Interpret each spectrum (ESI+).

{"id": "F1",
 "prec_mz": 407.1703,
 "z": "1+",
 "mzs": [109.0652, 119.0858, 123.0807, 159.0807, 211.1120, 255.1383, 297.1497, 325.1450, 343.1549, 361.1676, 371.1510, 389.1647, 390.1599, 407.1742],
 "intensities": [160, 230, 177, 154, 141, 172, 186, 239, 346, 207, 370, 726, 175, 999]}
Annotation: Mass differences fit CH2O2 + H2O to 343.1549. By mass alone: 123.0807 C8H11O+, 119.0858 C9H11+, 109.0652 C7H9O+. No formula scored well. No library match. Retention time: 275 s.

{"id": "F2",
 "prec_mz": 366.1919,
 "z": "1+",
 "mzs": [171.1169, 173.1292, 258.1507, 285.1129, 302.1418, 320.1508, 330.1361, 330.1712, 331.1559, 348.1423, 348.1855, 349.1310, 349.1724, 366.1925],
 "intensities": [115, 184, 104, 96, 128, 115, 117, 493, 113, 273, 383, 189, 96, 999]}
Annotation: Mass differences fit H2O + NH3 to 331.1559, 2 H2O to 330.1712, C2H6O to 320.1508. By mass alone: 171.1169 C13H15+. No formula scored well. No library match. Retention time: 275 s.

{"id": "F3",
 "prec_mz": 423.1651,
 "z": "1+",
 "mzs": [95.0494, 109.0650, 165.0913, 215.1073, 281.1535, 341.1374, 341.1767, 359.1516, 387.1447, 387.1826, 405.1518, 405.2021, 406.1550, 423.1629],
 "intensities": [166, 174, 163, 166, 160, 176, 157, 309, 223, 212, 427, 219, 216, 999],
 "ion": ["C6H7O+", "C7H9O+", "C10H13O2+", "C14H15O2+", "C19H21O2+", "", "", "", "C21H23O7+ loss of 2 H2O", "", "", "", "", "precursor"]}
Annotation: Composition C21H27O9+; not identified further. Retention time: 277 s.

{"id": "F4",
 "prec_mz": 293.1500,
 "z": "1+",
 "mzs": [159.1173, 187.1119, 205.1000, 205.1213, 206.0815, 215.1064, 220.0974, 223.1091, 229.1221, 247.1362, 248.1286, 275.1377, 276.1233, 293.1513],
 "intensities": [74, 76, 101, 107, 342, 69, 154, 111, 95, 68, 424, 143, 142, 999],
 "ion": ["C12H15+", "C13H15O+", "", "", "C11H12NO3+ loss of C4H9NO", "C14H15O2+ loss of CH6N2O2", "C12H14NO3+ loss of C3H7NO", "", "", "", "C14H18NO3+ loss of CH3NO", "", "C15H18NO4+ loss of NH3", "precursor"]}
Annotation: Composition C15H21N2O4+; not identified further. This scan alone may not settle the call. Retention time: 278 s.
Possible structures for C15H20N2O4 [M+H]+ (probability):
- Bripiodionen, CC(C)C1OC(=C2C(=O)C(CC(N)=O)N=C2O)C=CC1C: 0.31
- Epiderstatin, CC1CC(C)C(O)=NC1=CC(=O)CC1CC(=O)N=C(O)C1: 0.19
- CC1CC(C)C(O)=C(C(=N)CC2CC(=O)NC(=O)C2)C1=O: 0.03
- not listed: 0.47

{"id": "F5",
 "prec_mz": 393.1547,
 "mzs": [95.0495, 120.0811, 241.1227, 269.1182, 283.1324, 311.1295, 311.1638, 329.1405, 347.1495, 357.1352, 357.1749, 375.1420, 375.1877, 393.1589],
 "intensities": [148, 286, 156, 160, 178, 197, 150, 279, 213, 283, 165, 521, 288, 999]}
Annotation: Mass differences fit CH2O2 to 347.1495. By mass alone: 120.0811 C8H10N+, 95.0495 C6H7O+. Commonly read as 120.0811 (phenylalanine immonium), though other structures fit. No formula scored well. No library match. Retention time: 280 s.

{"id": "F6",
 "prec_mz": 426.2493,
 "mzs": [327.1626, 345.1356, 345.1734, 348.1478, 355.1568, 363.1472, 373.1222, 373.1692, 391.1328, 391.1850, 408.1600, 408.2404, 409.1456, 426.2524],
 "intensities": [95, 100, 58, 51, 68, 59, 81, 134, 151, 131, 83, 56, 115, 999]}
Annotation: No formula scored well. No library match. Retention time: 281 s.

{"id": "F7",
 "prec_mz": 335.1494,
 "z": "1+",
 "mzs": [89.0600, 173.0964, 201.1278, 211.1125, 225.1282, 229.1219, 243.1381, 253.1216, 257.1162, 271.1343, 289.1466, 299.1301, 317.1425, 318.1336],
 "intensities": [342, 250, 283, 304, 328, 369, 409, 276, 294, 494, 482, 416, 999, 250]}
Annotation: Mass differences fit CH2O2 + H2O to 271.1343, C6H10O5 to 173.0964. By mass alone: 89.0600 C4H9O2+. Commonly read as 89.0600 (polyethylene glycol unit), though other structures fit. No formula scored well. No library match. Retention time: 284 s.

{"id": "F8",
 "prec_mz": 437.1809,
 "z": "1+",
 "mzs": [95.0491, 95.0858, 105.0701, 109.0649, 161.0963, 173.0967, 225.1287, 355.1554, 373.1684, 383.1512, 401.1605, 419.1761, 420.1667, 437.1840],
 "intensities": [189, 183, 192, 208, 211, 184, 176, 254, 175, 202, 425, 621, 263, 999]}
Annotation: Mass differences fit 2 H2O to 401.1605. By mass alone: 109.0649 C7H9O+, 105.0701 C8H9+, 95.0858 C7H11+, 95.0491 C6H7O+. No formula scored well. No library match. Retention time: 285 s.

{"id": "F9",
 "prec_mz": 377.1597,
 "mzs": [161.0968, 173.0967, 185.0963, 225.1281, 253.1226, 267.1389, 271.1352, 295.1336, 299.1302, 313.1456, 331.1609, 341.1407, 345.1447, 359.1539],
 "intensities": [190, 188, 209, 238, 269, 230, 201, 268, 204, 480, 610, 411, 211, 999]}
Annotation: No formula scored well. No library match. Retention time: 286 s.

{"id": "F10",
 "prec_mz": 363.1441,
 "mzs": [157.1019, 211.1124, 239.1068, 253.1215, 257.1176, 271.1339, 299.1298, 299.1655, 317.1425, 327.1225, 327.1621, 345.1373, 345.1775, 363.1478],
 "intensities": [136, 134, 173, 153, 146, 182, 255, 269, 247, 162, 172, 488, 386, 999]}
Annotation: Mass differences fit 2 H2O to 327.1225. No formula scored well. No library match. Retention time: 287 s.

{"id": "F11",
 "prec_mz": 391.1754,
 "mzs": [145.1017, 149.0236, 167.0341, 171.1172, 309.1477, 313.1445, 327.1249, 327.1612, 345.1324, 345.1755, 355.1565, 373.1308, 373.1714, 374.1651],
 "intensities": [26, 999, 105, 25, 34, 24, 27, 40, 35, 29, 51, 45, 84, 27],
 "ion": ["", "C8H5O3+", "C8H7O4+", "", "", "", "", "", "", "", "", "", "", ""]}
Annotation: Likely formula C21H26O7 ([M+H]+, ion C21H27O7+). Retention time: 288 s.
Possible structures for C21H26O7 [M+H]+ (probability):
- Salvinorin B, COC(=O)C1CC(O)C(=O)C2C1(C)CCC1C(=O)OC(c3ccoc3)CC12C: 0.24
- C=C1CC23CC1(O)CCC2C12C=COC(O1)C(C)(C(=O)OC)C2C3C(=O)OC: 0.10
- CCOC(=O)C1CC(O)CC2C1C1CC3(OC(c4ccoc4)CC23C)C(=O)O1: 0.06
- not listed: 0.60

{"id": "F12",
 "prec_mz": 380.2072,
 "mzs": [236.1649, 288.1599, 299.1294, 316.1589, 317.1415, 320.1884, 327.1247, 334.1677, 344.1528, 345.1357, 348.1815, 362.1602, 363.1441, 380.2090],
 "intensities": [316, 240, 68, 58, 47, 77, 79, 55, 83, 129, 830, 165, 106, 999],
 "ion": ["C14H22NO2+", "C17H22NO3+ loss of C3H8O3", "", "", "", "", "", "", "", "", "C19H26NO5+ loss of CH4O", "", "", "precursor"]}
Annotation: Ion formula probably C20H30NO6+. Retention time: 291 s.

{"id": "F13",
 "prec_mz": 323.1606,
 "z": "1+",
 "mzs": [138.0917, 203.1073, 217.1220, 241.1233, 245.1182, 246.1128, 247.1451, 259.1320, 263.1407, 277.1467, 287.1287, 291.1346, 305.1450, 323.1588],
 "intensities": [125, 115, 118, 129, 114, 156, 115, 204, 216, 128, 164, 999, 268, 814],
 "ion": ["C8H12NO+", "C13H15O2+", "C14H17O2+", "", "C15H17O3+ loss of CH6N2O2", "C14H16NO3+ loss of C2H7NO2", "C14H19N2O2+ loss of C2H4O3", "", "", "", "", "C15H19N2O4+ loss of CH4O", "", "precursor"]}
Annotation: Ion formula probably C16H23N2O5+. Retention time: 294 s.

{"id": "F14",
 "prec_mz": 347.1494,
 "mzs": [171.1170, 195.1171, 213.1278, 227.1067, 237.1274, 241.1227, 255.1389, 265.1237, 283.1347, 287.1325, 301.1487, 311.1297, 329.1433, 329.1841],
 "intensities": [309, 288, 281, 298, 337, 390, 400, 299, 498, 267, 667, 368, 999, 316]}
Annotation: Mass differences fit C6H8O6 to 171.1170. By mass alone: 171.1170 C13H15+. No formula scored well. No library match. Retention time: 294 s.

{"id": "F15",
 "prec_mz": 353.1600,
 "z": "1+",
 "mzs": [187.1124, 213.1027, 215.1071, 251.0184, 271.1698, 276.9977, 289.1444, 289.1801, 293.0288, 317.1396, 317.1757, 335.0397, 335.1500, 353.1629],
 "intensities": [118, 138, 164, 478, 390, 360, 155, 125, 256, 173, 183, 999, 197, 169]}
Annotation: Ion formula probably C18H25O7+. Much of the strong signal is not assigned to this ion. Retention time: 295 s.

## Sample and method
Source given for the study: environmental samples
Acquired on: Q Exactive
Sample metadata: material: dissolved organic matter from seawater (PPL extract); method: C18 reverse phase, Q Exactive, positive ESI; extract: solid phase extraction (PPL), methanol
Title: Lab ETNP 2017 and 2018
Tags: DOM, marine metabolomes
